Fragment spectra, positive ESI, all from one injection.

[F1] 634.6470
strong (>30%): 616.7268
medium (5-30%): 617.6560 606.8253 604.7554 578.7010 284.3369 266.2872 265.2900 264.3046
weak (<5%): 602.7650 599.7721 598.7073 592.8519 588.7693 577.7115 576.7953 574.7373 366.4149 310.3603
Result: Best ion formula, uncertain: C42H84NO2+. Retention 66.2 min.

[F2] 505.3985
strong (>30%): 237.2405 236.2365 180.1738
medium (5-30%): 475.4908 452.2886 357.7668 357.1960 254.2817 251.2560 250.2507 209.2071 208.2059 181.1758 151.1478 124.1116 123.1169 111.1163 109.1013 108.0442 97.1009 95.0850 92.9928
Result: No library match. No formula scored well. Low-mass fragments fit 151.1478 C11H19+, 124.1116 C8H14N+, 123.1169 C9H15+, 111.1163 C8H15+, 109.1013 C8H13+, 108.0442 C6H6NO+, 97.1009 C7H13+, 95.0850 C7H11+. Retention 66.0 min.

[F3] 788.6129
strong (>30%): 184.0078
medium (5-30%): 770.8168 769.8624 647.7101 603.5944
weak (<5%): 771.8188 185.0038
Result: Best ion formula, uncertain: C44H87NO8P+. A better scan would help confirm this. Retention 65.8 min.

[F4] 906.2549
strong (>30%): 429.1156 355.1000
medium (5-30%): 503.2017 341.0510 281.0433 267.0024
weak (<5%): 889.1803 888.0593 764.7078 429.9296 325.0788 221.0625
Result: Reads as siloxane background ion. A better scan would help confirm this. Retention 65.9 min.

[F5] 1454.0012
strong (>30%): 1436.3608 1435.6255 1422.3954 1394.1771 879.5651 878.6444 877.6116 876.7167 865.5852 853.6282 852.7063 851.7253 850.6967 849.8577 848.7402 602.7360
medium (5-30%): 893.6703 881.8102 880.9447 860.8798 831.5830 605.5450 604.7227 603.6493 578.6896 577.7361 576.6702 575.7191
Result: Best ion formula, uncertain: C81H147O17P2+. Another ion of the same compound would help confirm this. Much of the strong signal is not assigned to this ion. Retention 65.8 min.

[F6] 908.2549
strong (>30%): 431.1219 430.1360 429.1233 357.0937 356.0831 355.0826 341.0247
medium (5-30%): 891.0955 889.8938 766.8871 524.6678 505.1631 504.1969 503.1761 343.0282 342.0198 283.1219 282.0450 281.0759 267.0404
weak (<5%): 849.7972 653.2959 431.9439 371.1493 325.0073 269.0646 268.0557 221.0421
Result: Reads as siloxane background ion. A better scan would help confirm this. Retention 65.9 min.

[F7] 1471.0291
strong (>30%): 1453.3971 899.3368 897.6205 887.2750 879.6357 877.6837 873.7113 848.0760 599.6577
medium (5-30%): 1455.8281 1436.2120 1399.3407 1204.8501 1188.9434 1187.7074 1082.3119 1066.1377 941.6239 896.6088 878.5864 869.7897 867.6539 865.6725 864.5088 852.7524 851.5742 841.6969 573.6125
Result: Best ion formula, uncertain: C81H150NO17P2+. Much of the strong signal is not assigned to this ion. Retention 66.1 min.

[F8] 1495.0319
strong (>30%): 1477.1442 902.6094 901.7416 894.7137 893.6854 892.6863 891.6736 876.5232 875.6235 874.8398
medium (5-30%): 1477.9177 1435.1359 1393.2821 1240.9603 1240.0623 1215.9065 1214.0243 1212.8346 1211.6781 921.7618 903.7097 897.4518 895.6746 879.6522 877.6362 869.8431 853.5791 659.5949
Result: Best ion formula, uncertain: C83H150NO17P2+. Much of the strong signal is not assigned to this ion. Retention 65.8 min.

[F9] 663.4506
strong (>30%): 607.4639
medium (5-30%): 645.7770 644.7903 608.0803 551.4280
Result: Likely Tris(2,4-di-tert-butylphenyl)phosphate, CC(C)(C)c1ccc(OP(=O)(Oc2ccc(C(C)(C)C)cc2C(C)(C)C)Oc2ccc(C(C)(C)C)cc2C(C)(C)C)c(C(C)(C)C)c1 (C42H63O4P, [M+H]+). A better scan would help confirm this. Retention 66.0 min.
Chance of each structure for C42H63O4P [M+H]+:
  Tris(2,4-di-tert-butylphenyl)phosphate, CC(C)(C)c1ccc(OP(=O)(Oc2ccc(C(C)(C)C)cc2C(C)(C)C)Oc2ccc(C(C)(C)C)cc2C(C)(C)C)c(C(C)(C)C)c1: 0.74
  tris(3,5-ditert-butylphenyl) phosphate, CC(C)(C)c1cc(OP(=O)(Oc2cc(C(C)(C)C)cc(C(C)(C)C)c2)Oc2cc(C(C)(C)C)cc(C(C)(C)C)c2)cc(C(C)(C)C)c1: 0.04
  none of these: 0.22

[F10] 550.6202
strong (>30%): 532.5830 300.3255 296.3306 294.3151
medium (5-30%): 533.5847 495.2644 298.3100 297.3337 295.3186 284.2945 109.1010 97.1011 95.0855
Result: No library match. No formula scored well. Low-mass fragments fit 109.1010 C8H13+, 97.1011 C7H13+, 95.0855 C7H11+. Retention 66.1 min.

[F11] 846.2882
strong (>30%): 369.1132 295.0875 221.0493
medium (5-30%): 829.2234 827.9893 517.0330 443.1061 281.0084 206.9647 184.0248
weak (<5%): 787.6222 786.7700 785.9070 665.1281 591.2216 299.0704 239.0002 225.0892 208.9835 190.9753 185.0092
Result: Reads as siloxane background ion. A better scan would help confirm this. Retention 66.0 min.

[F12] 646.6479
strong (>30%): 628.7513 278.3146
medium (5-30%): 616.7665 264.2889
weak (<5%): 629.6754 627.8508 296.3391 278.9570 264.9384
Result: Ion formula C43H84NO2+; adduct and structure open. A better scan would help confirm this. Much of the strong signal is not assigned to this ion. Retention 65.9 min.

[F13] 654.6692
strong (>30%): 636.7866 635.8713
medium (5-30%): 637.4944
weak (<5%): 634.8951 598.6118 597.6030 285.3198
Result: Reads as inorganic or metal-containing ion. A better scan would help confirm this. Retention 65.9 min.

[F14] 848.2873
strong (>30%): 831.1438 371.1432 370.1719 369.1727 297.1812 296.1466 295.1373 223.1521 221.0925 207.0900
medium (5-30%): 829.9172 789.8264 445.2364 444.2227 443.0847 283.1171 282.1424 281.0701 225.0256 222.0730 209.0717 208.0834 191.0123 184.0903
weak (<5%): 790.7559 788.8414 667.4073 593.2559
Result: Reads as siloxane background ion. A better scan would help confirm this. Retention 66.0 min.

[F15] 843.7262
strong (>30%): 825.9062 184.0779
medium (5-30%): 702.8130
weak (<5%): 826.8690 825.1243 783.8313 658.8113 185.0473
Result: Ion formula C49H100N2O6P+; adduct and structure open. Much of the strong signal is not assigned to this ion. Retention 65.8 min.

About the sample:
Sample origin: Homo sapiens
Instrument: LTQ Orbitrap Velos
Time: 24 h
Method: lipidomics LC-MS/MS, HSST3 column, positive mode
Treatment: mock infection (control)
Material: primary lung fibroblasts
Title: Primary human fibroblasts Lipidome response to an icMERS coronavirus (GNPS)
